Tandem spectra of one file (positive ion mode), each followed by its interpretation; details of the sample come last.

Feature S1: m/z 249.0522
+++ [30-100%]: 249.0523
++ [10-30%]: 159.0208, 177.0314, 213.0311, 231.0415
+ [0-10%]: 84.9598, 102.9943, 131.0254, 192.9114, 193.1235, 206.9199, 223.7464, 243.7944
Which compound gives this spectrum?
Likely calcium adduct ion: CaC7H15NO6+. Estimated probability 0.61. Retention 2.0 min.

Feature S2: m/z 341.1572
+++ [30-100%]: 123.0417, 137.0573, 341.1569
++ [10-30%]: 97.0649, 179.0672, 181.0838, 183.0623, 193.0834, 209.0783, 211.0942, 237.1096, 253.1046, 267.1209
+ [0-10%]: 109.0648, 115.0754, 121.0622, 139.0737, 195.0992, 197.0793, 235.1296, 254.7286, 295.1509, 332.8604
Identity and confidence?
C15H26NaO7+; most likely C15H26O7 as [M+Na]+. No structure assigned. Estimated probability 0.73. Retention 6.4 min.
Peak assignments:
  341.1569 = C15H26NaO7+ precursor
  295.1509 = C14H24NaO5+ (loss of CH2O2)
  267.1209 = C12H20NaO5+ (loss of C3H6O2)
  253.1046 = C11H18NaO5+ (loss of C4H8O2)
  211.0942 = C9H16NaO4+ (loss of C6H10O3)
  209.0783 = C9H14NaO4+ (loss of C6H12O3)
  197.0793 = C8H14NaO4+ (loss of C7H12O3)
  195.0992 = C9H16NaO3+ (loss of C6H10O4)
  183.0623 = C7H12NaO4+ (loss of C8H14O3)
  139.0737 = C6H12NaO2+
  121.0622 = C6H10NaO+
  115.0754 = C6H11O2+
  109.0648 = C7H9O+
  97.0649 = C6H9O+

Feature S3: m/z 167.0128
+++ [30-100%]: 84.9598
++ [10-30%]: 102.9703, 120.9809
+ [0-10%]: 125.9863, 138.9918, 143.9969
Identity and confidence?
Likely inorganic or metal-containing ion. Estimated probability 0.80. Retention 1.7 min.

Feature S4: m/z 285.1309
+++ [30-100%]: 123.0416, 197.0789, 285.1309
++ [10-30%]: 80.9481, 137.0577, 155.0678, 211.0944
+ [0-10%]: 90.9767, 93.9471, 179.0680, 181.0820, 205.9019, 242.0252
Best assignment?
Ion formula probably C12H22NaO6+. Estimated probability 0.83. Retention 4.8 min.
Peak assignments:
  285.1309 = C12H22NaO6+ precursor
  211.0944 = C9H16NaO4+ (loss of C3H6O2)
  197.0789 = C8H14NaO4+ (loss of C4H8O2)
  155.0678 = C6H12NaO3+ (loss of C6H10O3)

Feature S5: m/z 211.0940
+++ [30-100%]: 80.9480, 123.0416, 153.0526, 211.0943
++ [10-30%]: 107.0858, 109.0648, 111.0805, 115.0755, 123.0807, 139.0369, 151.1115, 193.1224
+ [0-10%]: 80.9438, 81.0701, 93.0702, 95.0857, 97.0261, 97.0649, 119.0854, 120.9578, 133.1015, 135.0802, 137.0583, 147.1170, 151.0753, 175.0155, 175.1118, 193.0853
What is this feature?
Ion formula probably C9H16NaO4+. Estimated probability 0.84. Retention 5.5 min.
Peak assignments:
  211.0943 = C9H16NaO4+ precursor
  153.0526 = C6H10NaO3+ (loss of C3H6O)
  151.0753 = C9H11O2+ (loss of H5NaO2)
  139.0369 = C5H8NaO3+ (loss of C4H8O)
  135.0802 = C9H11O+ (loss of H5NaO3)
  119.0854 = C9H11+ (loss of H5NaO4)
  115.0755 = C6H11O2+ (loss of C3H5NaO2)
  111.0805 = C7H11O+ (loss of C2H5NaO3)
  109.0648 = C7H9O+ (loss of C2H7NaO3)
  107.0858 = C8H11+ (loss of CH5NaO4)
  97.0649 = C6H9O+ (loss of C3H7NaO3)
  97.0261 = C3H6NaO2+ (loss of C6H10O2)
  95.0857 = C7H11+ (loss of C2H5NaO4)
  93.0702 = C7H9+ (loss of C2H7NaO4)
  81.0701 = C6H9+ (loss of C3H7NaO4)

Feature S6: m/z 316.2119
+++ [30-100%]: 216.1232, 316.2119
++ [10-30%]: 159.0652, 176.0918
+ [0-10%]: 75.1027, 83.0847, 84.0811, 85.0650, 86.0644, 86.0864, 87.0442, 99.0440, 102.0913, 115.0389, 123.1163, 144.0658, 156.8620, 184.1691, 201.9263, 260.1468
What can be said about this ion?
Tentatively COC(=O)CCC(=O)OCCN1C(C)(C)CC(O)CC1(C)C (C16H29NO5, [M+H]+). Estimated probability 0.66. Retention 3.0 min.
Peak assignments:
  316.2119 = C16H30NO5+ precursor
  216.1232 = C10H18NO4+ (loss of C6H12O)
  176.0918 = C7H14NO4+ (loss of C9H16O)
  159.0652 = C7H11O4+ (loss of C9H19NO)
  123.1163 = C9H15+ (loss of C7H15NO5)
  115.0389 = C5H7O3+
  102.0913 = C5H12NO+
  99.0440 = C5H7O2+
  87.0442 = C4H7O2+
  85.0650 = C5H9O+
Possible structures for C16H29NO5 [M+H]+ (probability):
  COC(=O)CCC(=O)OCCN1C(C)(C)CC(O)CC1(C)C, p=66%
  C=C(CC(=O)OC)OOCCN1C(C)(C)CC(O)CC1(C)C, p=6%
  COC(=O)CCC(=O)OCCN1C(C)(C)CCC(O)C1(C)C, p=3%
  other, p=25%

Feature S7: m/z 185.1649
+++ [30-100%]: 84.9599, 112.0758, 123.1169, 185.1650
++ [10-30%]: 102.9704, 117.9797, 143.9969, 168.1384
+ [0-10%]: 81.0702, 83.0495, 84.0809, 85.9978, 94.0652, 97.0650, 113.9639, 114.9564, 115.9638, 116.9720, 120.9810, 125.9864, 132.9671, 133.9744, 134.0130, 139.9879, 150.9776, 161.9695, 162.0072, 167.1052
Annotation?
Ion formula C10H21N2O+; adduct and structure open. Retention 0.9 min.

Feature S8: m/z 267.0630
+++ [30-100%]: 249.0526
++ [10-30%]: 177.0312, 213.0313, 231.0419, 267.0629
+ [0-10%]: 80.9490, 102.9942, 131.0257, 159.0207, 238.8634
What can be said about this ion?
Tentatively 3-[bis(2-carboxyethyl)phosphoryl]propanoic acid, O=C(O)CCP(=O)(CCC(=O)O)CCC(=O)O (C9H15O7P, [M+H]+). Likely class: Carboxylic acids and derivatives. Estimated probability 0.55. Retention 0.7 min.
Peak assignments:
  267.0629 = C9H16O7P+ precursor
  249.0526 = C9H14O6P+ (loss of H2O)
  231.0419 = C9H12O5P+ (loss of 2 H2O)
  213.0313 = C9H10O4P+ (loss of 3 H2O)
  177.0312 = C6H10O4P+ (loss of C3H6O3)
  159.0207 = C6H8O3P+ (loss of C3H8O4)
Possible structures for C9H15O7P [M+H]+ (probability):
  3-[bis(2-carboxyethyl)phosphoryl]propanoic acid, O=C(O)CCP(=O)(CCC(=O)O)CCC(=O)O, p=55%
  other, p=45%

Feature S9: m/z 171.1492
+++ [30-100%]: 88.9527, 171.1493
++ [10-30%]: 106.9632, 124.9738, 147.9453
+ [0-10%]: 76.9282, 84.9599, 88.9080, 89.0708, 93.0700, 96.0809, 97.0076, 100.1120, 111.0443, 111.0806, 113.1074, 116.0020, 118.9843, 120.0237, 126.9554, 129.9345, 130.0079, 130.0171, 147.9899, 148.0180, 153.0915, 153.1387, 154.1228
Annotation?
Ion formula probably C9H19N2O+. Much of the strong signal is not assigned to this ion. Retention 0.7 min.

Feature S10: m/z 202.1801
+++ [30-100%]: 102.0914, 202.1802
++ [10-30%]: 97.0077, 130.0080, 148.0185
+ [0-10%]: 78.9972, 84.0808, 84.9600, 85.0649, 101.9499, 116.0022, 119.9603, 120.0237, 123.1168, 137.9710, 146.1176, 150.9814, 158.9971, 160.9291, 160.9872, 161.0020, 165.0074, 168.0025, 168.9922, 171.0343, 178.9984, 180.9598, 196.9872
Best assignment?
Ion formula C11H24NO2+; adduct and structure open. Retention 0.7 min.

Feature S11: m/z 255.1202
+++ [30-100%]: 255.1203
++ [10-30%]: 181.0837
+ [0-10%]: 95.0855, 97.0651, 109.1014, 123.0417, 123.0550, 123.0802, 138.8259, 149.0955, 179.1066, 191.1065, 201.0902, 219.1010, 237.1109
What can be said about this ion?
Ion formula probably C11H20NaO5+. This scan alone may not settle the call. Estimated probability 0.79. Retention 4.4 min.
Peak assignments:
  255.1203 = C11H20NaO5+ precursor
  179.1066 = C11H15O2+ (loss of H5NaO3)
  149.0955 = C10H13O+ (loss of CH7NaO4)
  109.1014 = C8H13+ (loss of C3H7NaO5)
  97.0651 = C6H9O+ (loss of C5H11NaO4)
  95.0855 = C7H11+ (loss of C4H9NaO5)

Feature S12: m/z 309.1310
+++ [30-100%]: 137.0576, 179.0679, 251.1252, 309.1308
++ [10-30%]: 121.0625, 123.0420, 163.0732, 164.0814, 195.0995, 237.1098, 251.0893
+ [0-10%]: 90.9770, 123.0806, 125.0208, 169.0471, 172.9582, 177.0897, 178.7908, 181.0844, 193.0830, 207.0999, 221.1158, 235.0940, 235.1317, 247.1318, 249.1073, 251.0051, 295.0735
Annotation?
C14H22NaO6+; most likely C14H22O6 as [M+Na]+. No structure assigned. Estimated probability 0.78. Retention 7.5 min.
Peak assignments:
  309.1308 = C14H22NaO6+ precursor
  251.1252 = C12H20NaO4+ (loss of C2H2O2)
  251.0893 = C11H16NaO5+ (loss of C3H6O)
  235.1317 = C12H20NaO3+ (loss of C2H2O3)
  235.0940 = C11H16NaO4+ (loss of C3H6O2)
  221.1158 = C11H18NaO3+ (loss of C3H4O3)
  207.0999 = C10H16NaO3+ (loss of C4H6O3)
  195.0995 = C9H16NaO3+ (loss of C5H6O3)
  177.0897 = C9H14NaO2+ (loss of C5H8O4)
  169.0471 = C6H10NaO4+ (loss of C8H12O2)
  163.0732 = C8H12NaO2+ (loss of C6H10O4)
  125.0208 = C4H6NaO3+ (loss of C10H16O3)
  121.0625 = C6H10NaO+ (loss of C8H12O5)

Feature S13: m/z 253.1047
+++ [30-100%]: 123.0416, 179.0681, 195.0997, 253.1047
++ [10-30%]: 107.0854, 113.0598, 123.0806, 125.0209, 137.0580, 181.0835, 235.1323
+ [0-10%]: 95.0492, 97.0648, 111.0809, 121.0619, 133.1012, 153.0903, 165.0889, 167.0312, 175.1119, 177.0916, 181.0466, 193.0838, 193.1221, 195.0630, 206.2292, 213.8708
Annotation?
C11H18NaO5+; most likely C11H18O5 as [M+Na]+. No structure assigned. Estimated probability 0.83. Retention 6.2 min.
Peak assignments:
  253.1047 = C11H18NaO5+ precursor
  195.0997 = C9H16NaO3+ (loss of C2H2O2)
  195.0630 = C8H12NaO4+ (loss of C3H6O)
  181.0466 = C7H10NaO4+ (loss of C4H8O)
  177.0916 = C11H13O2+ (loss of H5NaO3)
  167.0312 = C6H8NaO4+ (loss of C5H10O)
  165.0889 = C8H14NaO2+ (loss of C3H4O3)
  153.0903 = C9H13O2+ (loss of C2H5NaO3)
  133.1012 = C10H13+ (loss of CH5NaO5)
  125.0209 = C4H6NaO3+ (loss of C7H12O2)
  121.0619 = C6H10NaO+ (loss of C5H8O4)
  113.0598 = C6H9O2+ (loss of C5H9NaO3)
  111.0809 = C7H11O+ (loss of C4H7NaO4)
  107.0854 = C8H11+ (loss of C3H7NaO5)
  97.0648 = C6H9O+ (loss of C5H9NaO4)
  95.0492 = C6H7O+ (loss of C5H11NaO4)

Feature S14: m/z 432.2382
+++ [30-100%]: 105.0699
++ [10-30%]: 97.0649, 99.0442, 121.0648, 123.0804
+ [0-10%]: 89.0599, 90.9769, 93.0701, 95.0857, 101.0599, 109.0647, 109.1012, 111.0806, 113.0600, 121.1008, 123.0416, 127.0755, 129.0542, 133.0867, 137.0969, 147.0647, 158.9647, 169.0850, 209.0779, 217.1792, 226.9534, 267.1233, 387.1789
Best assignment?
Ion formula probably C24H34NO6+. This ion alone may not settle the call. Estimated probability 0.67. Retention 9.0 min.
Peak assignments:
  267.1233 = C14H19O5+ (loss of C10H15NO)
  147.0647 = C6H11O4+
  137.0969 = C9H13O+
  129.0542 = C6H9O3+
  127.0755 = C7H11O2+
  121.0648 = C8H9O+
  113.0600 = C6H9O2+
  111.0806 = C7H11O+
  109.0647 = C7H9O+
  105.0699 = C8H9+
  101.0599 = C5H9O2+
  99.0442 = C5H7O2+
  97.0649 = C6H9O+
  95.0857 = C7H11+
  93.0701 = C7H9+

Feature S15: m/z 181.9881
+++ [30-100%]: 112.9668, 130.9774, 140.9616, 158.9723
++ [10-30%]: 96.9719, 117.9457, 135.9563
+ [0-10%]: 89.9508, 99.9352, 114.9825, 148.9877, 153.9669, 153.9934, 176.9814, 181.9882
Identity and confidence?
Likely inorganic or metal-containing ion. Estimated probability 0.80. Retention 0.6 min.

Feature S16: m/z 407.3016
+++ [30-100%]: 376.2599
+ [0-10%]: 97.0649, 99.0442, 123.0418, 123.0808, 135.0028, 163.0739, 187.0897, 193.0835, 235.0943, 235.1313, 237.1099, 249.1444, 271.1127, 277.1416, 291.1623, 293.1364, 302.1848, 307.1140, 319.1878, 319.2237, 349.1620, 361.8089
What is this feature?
Neutral losses: CH5N to 376.2599. Ranked ion formulas (unconfirmed): C22H39N4O3+, score 0.10. Retention 9.5 min.

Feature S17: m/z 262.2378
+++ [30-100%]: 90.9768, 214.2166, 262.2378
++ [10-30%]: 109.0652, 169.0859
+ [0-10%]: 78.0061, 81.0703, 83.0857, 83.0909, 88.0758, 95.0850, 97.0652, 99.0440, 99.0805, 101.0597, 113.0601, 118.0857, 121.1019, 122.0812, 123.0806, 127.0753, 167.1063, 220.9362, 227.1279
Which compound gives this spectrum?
Ion formula probably C14H32NO3+. Estimated probability 0.69. Retention 7.5 min.
Peak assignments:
  262.2378 = C14H32NO3+ precursor
  214.2166 = C13H28NO+ (loss of CH4O2)
  127.0753 = C7H11O2+ (loss of C7H21NO)
  122.0812 = C4H12NO3+ (loss of C10H20)
  121.1019 = C9H13+ (loss of C5H19NO3)
  118.0857 = C5H12NO2+ (loss of C9H20O)
  113.0601 = C6H9O2+ (loss of C8H23NO)
  109.0652 = C7H9O+ (loss of C7H23NO2)
  101.0597 = C5H9O2+ (loss of C9H23NO)
  99.0805 = C6H11O+ (loss of C8H21NO2)
  99.0440 = C5H7O2+ (loss of C9H25NO)
  97.0652 = C6H9O+ (loss of C8H23NO2)
  95.0850 = C7H11+ (loss of C7H21NO3)
  88.0758 = C4H10NO+ (loss of C10H22O2)
Possible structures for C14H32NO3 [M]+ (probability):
  CCCCCCCCCC[N+](O)(CCO)CCO (in silico), p=14%
  other, p=86%

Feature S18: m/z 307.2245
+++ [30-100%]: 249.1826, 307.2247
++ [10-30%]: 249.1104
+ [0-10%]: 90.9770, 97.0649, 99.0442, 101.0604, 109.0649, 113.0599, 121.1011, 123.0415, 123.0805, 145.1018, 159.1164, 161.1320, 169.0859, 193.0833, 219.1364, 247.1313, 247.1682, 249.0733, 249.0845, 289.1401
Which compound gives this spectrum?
Ion formula probably C17H32NaO3+. Estimated probability 0.56. Retention 9.6 min.
Peak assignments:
  307.2247 = C17H32NaO3+ precursor
  249.1826 = C14H26NaO2+ (loss of C3H6O)

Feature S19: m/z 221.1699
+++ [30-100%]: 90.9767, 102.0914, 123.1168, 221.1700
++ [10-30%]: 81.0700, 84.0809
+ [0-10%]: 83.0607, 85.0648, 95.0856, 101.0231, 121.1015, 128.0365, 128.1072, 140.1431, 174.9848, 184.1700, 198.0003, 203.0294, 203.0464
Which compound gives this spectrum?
Fragments with one fitting formula: 102.0914 C5H12NO+. Retention 3.0 min.

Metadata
MS platform: Q Exactive
Run type: blank
Title: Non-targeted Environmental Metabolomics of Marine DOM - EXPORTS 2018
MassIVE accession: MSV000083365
